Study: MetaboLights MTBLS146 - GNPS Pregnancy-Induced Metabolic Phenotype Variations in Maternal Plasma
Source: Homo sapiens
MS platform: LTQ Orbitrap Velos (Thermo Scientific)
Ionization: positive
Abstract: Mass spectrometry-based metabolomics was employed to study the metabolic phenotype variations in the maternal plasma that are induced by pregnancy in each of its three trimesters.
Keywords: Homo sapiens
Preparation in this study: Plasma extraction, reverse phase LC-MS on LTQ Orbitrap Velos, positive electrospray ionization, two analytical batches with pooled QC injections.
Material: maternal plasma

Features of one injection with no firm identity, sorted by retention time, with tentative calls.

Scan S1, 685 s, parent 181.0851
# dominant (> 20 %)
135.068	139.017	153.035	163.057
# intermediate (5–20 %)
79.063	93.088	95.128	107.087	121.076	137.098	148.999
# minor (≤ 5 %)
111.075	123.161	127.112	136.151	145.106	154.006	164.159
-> Ion formula probably C10H13O3+. A better scan would help confirm this. Some main peaks are unassigned, so the spectrum may be mixed.

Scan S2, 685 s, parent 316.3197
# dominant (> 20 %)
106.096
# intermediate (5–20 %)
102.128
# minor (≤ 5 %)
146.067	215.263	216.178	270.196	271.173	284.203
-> Ion formula probably C19H42NO2+. A better scan would help confirm this. Some main peaks are unassigned, so the spectrum may be mixed.

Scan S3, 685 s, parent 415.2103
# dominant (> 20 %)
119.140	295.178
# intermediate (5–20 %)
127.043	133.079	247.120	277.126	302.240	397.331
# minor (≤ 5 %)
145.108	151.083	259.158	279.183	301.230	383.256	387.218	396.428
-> Ion formula probably C22H32NaO6+. A better scan would help confirm this. Some main peaks are unassigned, so the spectrum may be mixed.

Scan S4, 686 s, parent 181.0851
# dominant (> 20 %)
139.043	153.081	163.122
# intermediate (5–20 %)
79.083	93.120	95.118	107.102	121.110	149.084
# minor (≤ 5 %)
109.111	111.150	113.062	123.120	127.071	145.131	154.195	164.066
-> Ion formula probably C10H13O3+. A better scan would help confirm this. Some main peaks are unassigned, so the spectrum may be mixed.

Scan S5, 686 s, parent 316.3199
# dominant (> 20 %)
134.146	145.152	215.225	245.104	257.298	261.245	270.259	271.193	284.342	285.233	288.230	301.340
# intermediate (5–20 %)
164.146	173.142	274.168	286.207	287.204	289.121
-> Ion formula probably C19H42NO2+. A better scan would help confirm this. Some main peaks are unassigned, so the spectrum may be mixed.

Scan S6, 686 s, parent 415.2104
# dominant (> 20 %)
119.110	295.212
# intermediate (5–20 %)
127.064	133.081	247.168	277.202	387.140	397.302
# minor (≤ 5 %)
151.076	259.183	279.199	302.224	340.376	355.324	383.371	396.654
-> Ion formula probably C22H32NaO6+. A better scan would help confirm this. Some main peaks are unassigned, so the spectrum may be mixed.

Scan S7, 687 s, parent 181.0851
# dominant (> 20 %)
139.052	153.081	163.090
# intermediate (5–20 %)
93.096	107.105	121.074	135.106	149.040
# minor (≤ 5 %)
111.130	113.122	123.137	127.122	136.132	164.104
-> Ion formula probably C10H13O3+. A better scan would help confirm this. Some main peaks are unassigned, so the spectrum may be mixed.

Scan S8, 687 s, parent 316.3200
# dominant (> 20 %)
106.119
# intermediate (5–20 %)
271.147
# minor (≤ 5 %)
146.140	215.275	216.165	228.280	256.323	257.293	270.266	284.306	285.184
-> Ion formula probably C19H42NO2+. A better scan would help confirm this. Some main peaks are unassigned, so the spectrum may be mixed.

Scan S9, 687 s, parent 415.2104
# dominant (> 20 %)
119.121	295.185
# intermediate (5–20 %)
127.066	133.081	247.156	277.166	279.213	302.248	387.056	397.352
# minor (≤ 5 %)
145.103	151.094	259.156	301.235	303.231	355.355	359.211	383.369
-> Ion formula probably C24H31O6+. A better scan would help confirm this. Some main peaks are unassigned, so the spectrum may be mixed.

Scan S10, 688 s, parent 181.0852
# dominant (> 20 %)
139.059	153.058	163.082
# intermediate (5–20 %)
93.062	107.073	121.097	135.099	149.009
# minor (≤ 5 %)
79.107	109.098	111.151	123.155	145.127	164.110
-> Ion formula probably C10H13O3+. A better scan would help confirm this. Some main peaks are unassigned, so the spectrum may be mixed.

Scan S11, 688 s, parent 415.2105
# dominant (> 20 %)
119.084 [C9H11+]	295.168 [C20H23O2+]
# intermediate (5–20 %)
127.061	133.111	247.150 [C19H19+]	277.165 [C13H25O6+]	302.242	359.135	397.323
# minor (≤ 5 %)
145.034	151.043	259.161	279.201	301.243	340.360	355.339	383.187	387.126
-> Ion formula probably C24H31O6+. A better scan would help confirm this.

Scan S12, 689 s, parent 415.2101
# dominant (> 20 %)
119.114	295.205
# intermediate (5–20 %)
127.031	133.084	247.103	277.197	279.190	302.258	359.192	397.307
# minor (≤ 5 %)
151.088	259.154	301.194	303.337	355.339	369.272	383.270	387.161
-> Ion formula probably C24H31O6+. A better scan would help confirm this. Some main peaks are unassigned, so the spectrum may be mixed.

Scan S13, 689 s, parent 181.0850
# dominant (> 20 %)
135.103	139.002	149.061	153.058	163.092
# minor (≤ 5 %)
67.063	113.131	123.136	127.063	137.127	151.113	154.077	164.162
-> Ion formula probably C10H13O3+. A better scan would help confirm this. Some main peaks are unassigned, so the spectrum may be mixed.

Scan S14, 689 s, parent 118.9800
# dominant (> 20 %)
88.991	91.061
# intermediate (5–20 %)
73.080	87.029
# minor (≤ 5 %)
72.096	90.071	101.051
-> Reads as inorganic or metal-containing ion. A better scan would help confirm this.

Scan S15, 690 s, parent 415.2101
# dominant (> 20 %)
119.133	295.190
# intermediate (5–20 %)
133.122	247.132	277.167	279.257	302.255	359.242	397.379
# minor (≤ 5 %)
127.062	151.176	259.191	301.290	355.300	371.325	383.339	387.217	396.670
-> Ion formula probably C24H31O6+. A better scan would help confirm this. Some main peaks are unassigned, so the spectrum may be mixed.

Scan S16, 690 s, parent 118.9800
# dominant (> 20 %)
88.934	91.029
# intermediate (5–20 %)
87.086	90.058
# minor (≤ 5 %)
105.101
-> Reads as inorganic or metal-containing ion. A better scan would help confirm this.

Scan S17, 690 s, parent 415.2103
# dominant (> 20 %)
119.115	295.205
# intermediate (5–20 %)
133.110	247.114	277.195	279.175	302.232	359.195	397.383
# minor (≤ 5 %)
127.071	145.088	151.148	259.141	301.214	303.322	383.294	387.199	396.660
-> Ion formula probably C24H31O6+. A better scan would help confirm this. Some main peaks are unassigned, so the spectrum may be mixed.

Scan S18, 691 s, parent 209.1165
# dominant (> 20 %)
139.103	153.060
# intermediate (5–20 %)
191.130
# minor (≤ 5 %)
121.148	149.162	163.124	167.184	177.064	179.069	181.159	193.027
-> Ion formula C12H17O3+; adduct and structure open. A better scan would help confirm this. Some main peaks are unassigned, so the spectrum may be mixed.

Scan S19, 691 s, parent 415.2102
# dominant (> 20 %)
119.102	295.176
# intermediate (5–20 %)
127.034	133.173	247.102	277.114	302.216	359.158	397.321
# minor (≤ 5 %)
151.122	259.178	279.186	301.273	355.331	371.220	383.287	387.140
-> Ion formula probably C24H31O6+. A better scan would help confirm this. Some main peaks are unassigned, so the spectrum may be mixed.

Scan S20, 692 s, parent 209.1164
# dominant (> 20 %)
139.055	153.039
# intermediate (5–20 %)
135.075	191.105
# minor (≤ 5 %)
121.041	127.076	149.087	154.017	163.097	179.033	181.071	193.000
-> Ion formula C12H17O3+; adduct and structure open. A better scan would help confirm this. Some main peaks are unassigned, so the spectrum may be mixed.

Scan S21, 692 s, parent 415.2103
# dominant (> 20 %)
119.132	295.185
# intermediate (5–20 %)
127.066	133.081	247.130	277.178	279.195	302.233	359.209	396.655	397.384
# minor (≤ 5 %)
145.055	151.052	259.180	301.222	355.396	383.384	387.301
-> Ion formula probably C24H31O6+. A better scan would help confirm this. Some main peaks are unassigned, so the spectrum may be mixed.

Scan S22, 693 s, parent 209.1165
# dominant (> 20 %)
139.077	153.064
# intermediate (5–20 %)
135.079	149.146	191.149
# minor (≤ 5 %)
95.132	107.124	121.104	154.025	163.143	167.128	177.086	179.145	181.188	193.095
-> Ion formula C12H17O3+; adduct and structure open. A better scan would help confirm this. Some main peaks are unassigned, so the spectrum may be mixed.

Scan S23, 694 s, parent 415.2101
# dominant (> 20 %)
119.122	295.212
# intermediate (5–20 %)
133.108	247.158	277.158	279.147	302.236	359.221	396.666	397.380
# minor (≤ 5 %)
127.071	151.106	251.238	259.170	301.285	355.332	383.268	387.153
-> Ion formula probably C24H31O6+. A better scan would help confirm this. Some main peaks are unassigned, so the spectrum may be mixed.

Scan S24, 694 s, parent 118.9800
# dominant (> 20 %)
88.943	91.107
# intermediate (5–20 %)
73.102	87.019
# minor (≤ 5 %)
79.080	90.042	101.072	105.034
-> Reads as inorganic or metal-containing ion. A better scan would help confirm this.

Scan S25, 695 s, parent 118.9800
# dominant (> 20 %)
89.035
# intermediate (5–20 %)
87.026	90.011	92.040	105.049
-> Reads as inorganic or metal-containing ion. A better scan would help confirm this.
